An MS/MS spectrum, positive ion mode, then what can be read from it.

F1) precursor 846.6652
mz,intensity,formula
184.073,17,C5H15NO4P+
788.615,100,C44H87NO8P+ (C2H6N2 lost)
ID: Tentative composition C46H93N3O8P+. Another ion of the same compound would help confirm this. RT 7.4 min.

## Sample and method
Sample origin: Homo sapiens
Study design: Plasma untargeted metabolomics and lipidomics of scleroderma patients at low or high risk of pulmonary arterial hypertension (PAH) compared with healthy controls. High-risk patients underwent catheterization and were classed as normal, borderline or PAH. Blood was drawn at rest and at peak exercise.
Material: plasma
Clinical group: scleroderma, low risk of PAH
Method: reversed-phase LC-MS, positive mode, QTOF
Treatment: rest
Study: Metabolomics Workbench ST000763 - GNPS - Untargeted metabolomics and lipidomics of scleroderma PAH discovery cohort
